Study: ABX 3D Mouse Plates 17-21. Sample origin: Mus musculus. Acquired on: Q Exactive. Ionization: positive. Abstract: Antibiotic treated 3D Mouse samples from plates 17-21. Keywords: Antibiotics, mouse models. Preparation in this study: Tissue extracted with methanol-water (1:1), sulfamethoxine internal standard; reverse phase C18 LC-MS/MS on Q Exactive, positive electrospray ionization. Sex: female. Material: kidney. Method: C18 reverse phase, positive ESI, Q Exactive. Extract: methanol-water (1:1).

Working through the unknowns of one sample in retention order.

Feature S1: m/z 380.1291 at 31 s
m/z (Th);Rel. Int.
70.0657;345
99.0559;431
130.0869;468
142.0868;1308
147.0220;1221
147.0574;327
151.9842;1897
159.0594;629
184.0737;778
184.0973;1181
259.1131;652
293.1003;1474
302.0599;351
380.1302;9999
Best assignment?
Low-mass fragments fit 142.0868 C7H12NO2+, 130.0869 C6H12NO2+, 99.0559 C4H7N2O+, 70.0657 C4H8N+.

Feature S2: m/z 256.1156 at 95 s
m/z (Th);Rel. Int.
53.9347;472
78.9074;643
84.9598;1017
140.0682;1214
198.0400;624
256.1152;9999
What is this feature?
Composition C10H19NNaO5+; not identified further. Another ion of the same compound would help confirm this.

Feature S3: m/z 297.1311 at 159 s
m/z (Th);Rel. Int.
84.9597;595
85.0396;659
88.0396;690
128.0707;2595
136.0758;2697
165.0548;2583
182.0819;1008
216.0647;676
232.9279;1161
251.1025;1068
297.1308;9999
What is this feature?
Low-mass fragments fit 136.0758 C8H10NO+, 128.0707 C6H10NO2+, 88.0396 C3H6NO2+, 85.0396 C3H5N2O+.

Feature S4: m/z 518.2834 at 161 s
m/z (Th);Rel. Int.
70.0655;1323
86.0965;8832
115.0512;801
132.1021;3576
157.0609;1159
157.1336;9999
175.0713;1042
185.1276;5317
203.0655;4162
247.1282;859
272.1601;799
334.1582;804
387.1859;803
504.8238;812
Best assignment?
C22H40N5O9+; most likely C22H39N5O9 as [M+H]+. No structure assigned.
Peaks: 334.1582 C8H24N5O9+ (C14H16 lost) | 272.1601 C12H22N3O4+ | 247.1282 C10H19N2O5+ | 203.0655 C7H11N2O5+ | 185.1276 C9H17N2O2+ | 175.0713 C6H11N2O4+ | 157.1336 C8H17N2O+ | 157.0609 C6H9N2O3+ | 132.1021 C6H14NO2+ | 115.0512 C4H7N2O2+ | 86.0965 C5H12N+ | 70.0655 C4H8N+

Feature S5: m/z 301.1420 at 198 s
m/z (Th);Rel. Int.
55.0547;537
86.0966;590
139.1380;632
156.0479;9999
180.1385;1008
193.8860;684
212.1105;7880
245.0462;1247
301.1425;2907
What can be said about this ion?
Low-mass fragments fit 86.0966 C5H12N+, 55.0547 C4H7+.

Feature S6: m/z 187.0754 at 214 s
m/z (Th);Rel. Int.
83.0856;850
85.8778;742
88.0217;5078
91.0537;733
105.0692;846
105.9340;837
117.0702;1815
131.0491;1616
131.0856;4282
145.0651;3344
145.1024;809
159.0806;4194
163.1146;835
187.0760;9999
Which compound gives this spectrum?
C12H11O2+; most likely C12H10O2 as [M+H]+. No structure assigned.
Structure candidates for C12H10O2 [M+H]+, most likely first: Eutypine, C=C(C)C#Cc1cc(C=O)ccc1O 13% | 4-ethylnaphthalene-1,2-dione, CCC1=CC(=O)C(=O)c2ccccc21 12% | 1a-methyl-1,7a-dihydrocyclopropa[b]naphthalene-2,7-dione, CC12CC1C(=O)c1ccccc1C2=O 4% | other 71%
Peaks: 187.0760 precursor | 159.0806 C11H11O+ (CO lost) | 145.0651 C10H9O+ (C2H2O lost) | 131.0856 C10H11+ (C2O2 lost) | 131.0491 C9H7O+ (C3H4O lost) | 117.0702 C9H9+ (C3H2O2 lost) | 105.0692 C8H9+ (C4H2O2 lost) | 91.0537 C7H7+ (C5H4O2 lost)

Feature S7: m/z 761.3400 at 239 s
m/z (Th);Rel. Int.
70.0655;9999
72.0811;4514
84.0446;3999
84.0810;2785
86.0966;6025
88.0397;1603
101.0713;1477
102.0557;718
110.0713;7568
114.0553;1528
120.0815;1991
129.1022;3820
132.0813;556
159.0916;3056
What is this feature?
Low-mass fragments fit 159.0916 C10H11N2+, 132.0813 C9H10N+, 129.1022 C6H13N2O+, 114.0553 C5H8NO2+, 110.0713 C5H8N3+, 101.0713 C4H9N2O+, 88.0397 C3H6NO2+, 86.0966 C5H12N+, 84.0810 C5H10N+, 84.0446 C4H6NO+, 72.0811 C4H10N+, 70.0655 C4H8N+.

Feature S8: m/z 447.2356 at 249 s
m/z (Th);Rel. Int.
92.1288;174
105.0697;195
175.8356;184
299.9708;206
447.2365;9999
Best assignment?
Best ion formula, uncertain: C23H36NaO7+. Another ion of the same compound would help confirm this.

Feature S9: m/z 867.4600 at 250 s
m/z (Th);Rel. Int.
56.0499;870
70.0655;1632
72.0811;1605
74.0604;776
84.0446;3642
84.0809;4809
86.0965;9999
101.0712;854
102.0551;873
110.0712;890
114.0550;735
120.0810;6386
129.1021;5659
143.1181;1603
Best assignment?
Low-mass fragments fit 143.1181 C7H15N2O+, 129.1021 C6H13N2O+, 120.0810 C8H10N+, 114.0550 C5H8NO2+, 110.0712 C5H8N3+, 102.0551 C4H8NO2+, 101.0712 C4H9N2O+, 86.0965 C5H12N+, 84.0809 C5H10N+, 84.0446 C4H6NO+, 74.0604 C3H8NO+, 72.0811 C4H10N+, 70.0655 C4H8N+, 56.0499 C3H6N+.

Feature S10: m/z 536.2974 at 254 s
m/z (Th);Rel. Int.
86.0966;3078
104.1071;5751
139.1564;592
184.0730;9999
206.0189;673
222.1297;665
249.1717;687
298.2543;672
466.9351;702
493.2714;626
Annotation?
Low-mass fragments fit 104.1071 C5H14NO+, 86.0966 C5H12N+.

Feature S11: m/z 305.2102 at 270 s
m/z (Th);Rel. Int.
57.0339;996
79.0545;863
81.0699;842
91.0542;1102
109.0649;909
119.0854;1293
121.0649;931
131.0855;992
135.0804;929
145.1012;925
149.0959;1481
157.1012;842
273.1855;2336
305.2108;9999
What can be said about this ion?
Best ion formula, uncertain: C19H29O3+.
Peaks: 305.2108 precursor | 273.1855 C18H25O2+ (CH4O lost) | 157.1012 C12H13+ (C7H16O3 lost) | 149.0959 C10H13O+ (C9H16O2 lost) | 145.1012 C11H13+ (C8H16O3 lost) | 135.0804 C9H11O+ (C10H18O2 lost) | 131.0855 C10H11+ (C9H18O3 lost) | 121.0649 C8H9O+ (C11H20O2 lost) | 119.0854 C9H11+ (C10H18O3 lost) | 109.0649 C7H9O+ (C12H20O2 lost) | 91.0542 C7H7+ | 81.0699 C6H9+ | 79.0545 C6H7+ | 57.0339 C3H5O+

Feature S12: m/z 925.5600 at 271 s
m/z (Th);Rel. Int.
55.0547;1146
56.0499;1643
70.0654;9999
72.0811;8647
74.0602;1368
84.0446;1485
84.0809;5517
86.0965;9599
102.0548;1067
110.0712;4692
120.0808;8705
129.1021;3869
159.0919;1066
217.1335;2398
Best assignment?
Low-mass fragments fit 159.0919 C10H11N2+, 129.1021 C6H13N2O+, 120.0808 C8H10N+, 110.0712 C5H8N3+, 102.0548 C4H8NO2+, 86.0965 C5H12N+, 84.0809 C5H10N+, 84.0446 C4H6NO+, 74.0602 C3H8NO+, 72.0811 C4H10N+, 70.0654 C4H8N+, 56.0499 C3H6N+, 55.0547 C4H7+.

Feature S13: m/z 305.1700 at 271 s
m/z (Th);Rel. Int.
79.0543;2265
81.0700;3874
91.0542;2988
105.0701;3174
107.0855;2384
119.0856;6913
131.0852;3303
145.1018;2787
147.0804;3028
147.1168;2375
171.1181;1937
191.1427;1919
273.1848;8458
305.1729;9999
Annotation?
Low-mass fragments fit 147.1168 C11H15+, 145.1018 C11H13+, 119.0856 C9H11+, 107.0855 C8H11+, 105.0701 C8H9+, 91.0542 C7H7+, 81.0700 C6H9+, 79.0543 C6H7+.

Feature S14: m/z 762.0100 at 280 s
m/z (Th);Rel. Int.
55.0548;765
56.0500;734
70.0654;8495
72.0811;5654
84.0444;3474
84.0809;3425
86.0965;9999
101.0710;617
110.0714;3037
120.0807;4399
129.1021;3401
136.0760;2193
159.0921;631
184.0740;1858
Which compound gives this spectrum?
Low-mass fragments fit 159.0921 C10H11N2+, 136.0760 C8H10NO+, 129.1021 C6H13N2O+, 120.0807 C8H10N+, 110.0714 C5H8N3+, 101.0710 C4H9N2O+, 86.0965 C5H12N+, 84.0809 C5H10N+, 84.0444 C4H6NO+, 72.0811 C4H10N+, 70.0654 C4H8N+, 56.0500 C3H6N+, 55.0548 C4H7+.

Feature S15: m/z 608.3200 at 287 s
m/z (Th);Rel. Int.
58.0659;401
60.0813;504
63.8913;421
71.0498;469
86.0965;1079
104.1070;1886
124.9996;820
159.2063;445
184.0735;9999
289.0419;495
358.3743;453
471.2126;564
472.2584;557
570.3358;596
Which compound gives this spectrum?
Candidate ion formulas, none certain: C28H51NO11P+ (score 0.52, explains 64%). Top candidate: [M+H]+ of C28H50NO11P. Assuming C28H51NO11P+: fragment formulas: 184.0735 C5H15NO4P+, 124.9996 C2H6O4P+, 104.1070 C5H14NO+, 86.0965 C5H12N+, 71.0498 C4H7O+, 60.0813 C3H10N+, 58.0659 C3H8N+.

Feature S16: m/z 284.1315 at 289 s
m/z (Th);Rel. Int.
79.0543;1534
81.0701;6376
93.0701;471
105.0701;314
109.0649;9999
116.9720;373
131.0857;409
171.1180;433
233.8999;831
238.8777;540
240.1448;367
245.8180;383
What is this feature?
Candidate ion formulas, none certain: C14H22NO3S+ (score 0.79, explains 68%). Top candidate: [M+H]+ of C14H21NO3S. Assuming C14H22NO3S+: assigned ions: 131.0857 C10H11+, 109.0649 C7H9O+, 93.0701 C7H9+, 81.0701 C6H9+, 79.0543 C6H7+.

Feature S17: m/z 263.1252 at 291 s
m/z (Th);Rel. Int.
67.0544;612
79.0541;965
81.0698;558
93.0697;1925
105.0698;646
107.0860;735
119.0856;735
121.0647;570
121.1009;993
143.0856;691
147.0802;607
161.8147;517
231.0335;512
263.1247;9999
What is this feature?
Best ion formula, uncertain: C13H20NaO4+. Another ion of the same compound would help confirm this.
Peaks: 263.1247 precursor | 147.0802 C10H11O+ (C3H9NaO3 lost) | 143.0856 C11H11+ (C2H9NaO4 lost) | 121.1009 C9H13+ (C4H7NaO4 lost) | 121.0647 C8H9O+ (C5H11NaO3 lost) | 119.0856 C9H11+ (C4H9NaO4 lost) | 107.0860 C8H11+ (C5H9NaO4 lost) | 105.0698 C8H9+ (C5H11NaO4 lost) | 93.0697 C7H9+ (C6H11NaO4 lost) | 81.0698 C6H9+ (C7H11NaO4 lost) | 79.0541 C6H7+ (C7H13NaO4 lost) | 67.0544 C5H7+ (C8H13NaO4 lost)

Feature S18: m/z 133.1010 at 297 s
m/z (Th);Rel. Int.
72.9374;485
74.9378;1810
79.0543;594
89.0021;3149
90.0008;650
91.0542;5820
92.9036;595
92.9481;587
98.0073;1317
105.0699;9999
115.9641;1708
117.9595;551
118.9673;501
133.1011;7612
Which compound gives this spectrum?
C10H13+; most likely C10H14O as [M+H-H2O]+. No structure assigned. A better scan would help confirm this.
Structure candidates for C10H14O [M+H-H2O]+, most likely first: 4-tert-Butylphenol, CC(C)(C)c1ccc(O)cc1 12% | p-Cymen-8-ol, Cc1ccc(C(C)(C)O)cc1 4% | Cuminyl alcohol, CC(C)c1ccc(CO)cc1 3% | other 81%
Peaks: 133.1011 precursor | 105.0699 C8H9+ (C2H4 lost) | 91.0542 C7H7+ (C3H6 lost) | 79.0543 C6H7+ (C4H6 lost)

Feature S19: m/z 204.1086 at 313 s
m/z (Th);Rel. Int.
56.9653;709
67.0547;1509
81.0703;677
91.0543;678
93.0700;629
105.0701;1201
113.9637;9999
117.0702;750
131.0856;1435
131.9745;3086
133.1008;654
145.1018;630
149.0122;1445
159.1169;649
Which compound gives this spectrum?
No annotation.

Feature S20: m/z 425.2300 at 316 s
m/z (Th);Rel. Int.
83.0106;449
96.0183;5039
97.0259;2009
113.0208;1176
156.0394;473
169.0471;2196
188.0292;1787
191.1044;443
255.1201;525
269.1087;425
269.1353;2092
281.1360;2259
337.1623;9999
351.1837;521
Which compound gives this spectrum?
Best ion formula, uncertain: C21H38KO6+. Another ion of the same compound would help confirm this.

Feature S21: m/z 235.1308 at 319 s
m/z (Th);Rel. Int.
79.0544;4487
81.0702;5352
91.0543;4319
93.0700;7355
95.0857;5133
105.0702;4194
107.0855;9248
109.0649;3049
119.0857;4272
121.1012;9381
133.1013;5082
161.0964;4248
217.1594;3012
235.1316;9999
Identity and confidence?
Best ion formula, uncertain: C12H20NaO3+. The call may need more than this one scan.
Peaks: 235.1316 precursor | 161.0964 C11H13O+ (CH7NaO2 lost) | 133.1013 C10H13+ (C2H7NaO3 lost) | 121.1012 C9H13+ (C3H7NaO3 lost) | 119.0857 C9H11+ (C3H9NaO3 lost) | 109.0649 C7H9O+ (C5H11NaO2 lost) | 107.0855 C8H11+ (C4H9NaO3 lost) | 105.0702 C8H9+ (C4H11NaO3 lost) | 95.0857 C7H11+ (C5H9NaO3 lost) | 93.0700 C7H9+ (C5H11NaO3 lost) | 91.0543 C7H7+ (C5H13NaO3 lost) | 81.0702 C6H9+ (C6H11NaO3 lost) | 79.0544 C6H7+ (C6H13NaO3 lost)

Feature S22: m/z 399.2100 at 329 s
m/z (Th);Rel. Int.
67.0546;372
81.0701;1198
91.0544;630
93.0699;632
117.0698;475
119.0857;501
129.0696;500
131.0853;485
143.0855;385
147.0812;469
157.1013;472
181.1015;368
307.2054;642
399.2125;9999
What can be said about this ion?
Best ion formula, uncertain: C23H31N2O2S+.
Structure candidates for C23H32N2O3S [M+H-H2O]+, most likely first: Zanoterone, C#CC1(O)CCC2C3CCC4Cc5nn(S(C)(=O)=O)cc5CC4(C)C3CCC21C 30% | other 70%
Peaks: 399.2125 precursor | 307.2054 C22H27O+ (CH4N2OS lost) | 157.1013 C12H13+ | 147.0812 C10H11O+ | 143.0855 C11H11+ | 131.0853 C10H11+ | 129.0696 C10H9+ | 119.0857 C9H11+ | 117.0698 C9H9+ | 93.0699 C7H9+ | 91.0544 C7H7+ | 81.0701 C6H9+ | 67.0546 C5H7+

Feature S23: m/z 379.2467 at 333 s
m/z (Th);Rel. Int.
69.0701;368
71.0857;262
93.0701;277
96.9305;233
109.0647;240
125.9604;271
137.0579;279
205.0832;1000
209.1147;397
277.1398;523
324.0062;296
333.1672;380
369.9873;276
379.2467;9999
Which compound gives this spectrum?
Low-mass fragments fit 109.0647 C7H9O+, 93.0701 C7H9+, 71.0857 C5H11+, 69.0701 C5H9+.

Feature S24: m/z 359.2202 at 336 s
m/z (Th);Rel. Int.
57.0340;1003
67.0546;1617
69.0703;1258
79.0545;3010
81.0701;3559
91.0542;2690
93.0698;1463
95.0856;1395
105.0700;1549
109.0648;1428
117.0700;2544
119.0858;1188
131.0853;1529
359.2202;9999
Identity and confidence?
Best ion formula, uncertain: C20H32NaO4+.
Peaks: 359.2202 precursor | 131.0853 C10H11+ | 119.0858 C9H11+ | 117.0700 C9H9+ | 109.0648 C7H9O+ | 105.0700 C8H9+ | 95.0856 C7H11+ | 93.0698 C7H9+ | 91.0542 C7H7+ | 81.0701 C6H9+ | 79.0545 C6H7+ | 69.0703 C5H9+ | 67.0546 C5H7+ | 57.0340 C3H5O+

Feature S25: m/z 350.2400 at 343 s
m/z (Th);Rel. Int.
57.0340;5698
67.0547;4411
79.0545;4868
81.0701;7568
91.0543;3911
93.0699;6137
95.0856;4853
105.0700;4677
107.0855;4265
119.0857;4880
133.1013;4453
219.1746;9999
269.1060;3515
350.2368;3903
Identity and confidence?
Best ion formula, uncertain: C21H33O4+. What was isolated is the M+1 isotope of that ion.

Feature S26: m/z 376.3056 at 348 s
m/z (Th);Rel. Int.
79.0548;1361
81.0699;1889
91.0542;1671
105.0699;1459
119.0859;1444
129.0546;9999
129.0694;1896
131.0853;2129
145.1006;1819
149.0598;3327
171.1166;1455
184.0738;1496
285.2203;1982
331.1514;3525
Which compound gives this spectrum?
Best ion formula, uncertain: C20H42NO5+. Another ion of the same compound would help confirm this.
Peaks: 171.1166 C13H15+ | 149.0598 C9H9O2+ | 145.1006 C11H13+ | 131.0853 C10H11+ | 129.0694 C10H9+ | 129.0546 C6H9O3+ | 119.0859 C9H11+ | 105.0699 C8H9+ | 91.0542 C7H7+ | 81.0699 C6H9+ | 79.0548 C6H7+

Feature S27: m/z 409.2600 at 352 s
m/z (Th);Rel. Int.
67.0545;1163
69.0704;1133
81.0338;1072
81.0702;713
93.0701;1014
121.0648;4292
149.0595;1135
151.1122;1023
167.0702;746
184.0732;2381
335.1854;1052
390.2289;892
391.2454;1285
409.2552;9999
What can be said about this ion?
Candidate ion formulas, none certain: C23H37O6+ (score 0.25, explains 80%). Low-mass fragments fit 151.1122 C10H15O+, 121.0648 C8H9O+, 93.0701 C7H9+, 81.0702 C6H9+, 81.0338 C5H5O+, 69.0704 C5H9+, 67.0545 C5H7+.

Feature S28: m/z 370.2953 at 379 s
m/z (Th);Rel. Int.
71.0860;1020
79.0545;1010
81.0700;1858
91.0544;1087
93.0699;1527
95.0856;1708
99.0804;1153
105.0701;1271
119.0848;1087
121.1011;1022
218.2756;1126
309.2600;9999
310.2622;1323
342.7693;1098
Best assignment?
Best ion formula, uncertain: C21H40NO4+.

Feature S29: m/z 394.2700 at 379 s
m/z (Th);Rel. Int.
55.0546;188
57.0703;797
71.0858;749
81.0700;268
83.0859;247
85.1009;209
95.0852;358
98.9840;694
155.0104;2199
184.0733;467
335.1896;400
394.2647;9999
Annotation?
Low-mass fragments fit 95.0852 C7H11+, 85.1009 C6H13+, 83.0859 C6H11+, 81.0700 C6H9+, 71.0858 C5H11+, 57.0703 C4H9+, 55.0546 C4H7+.
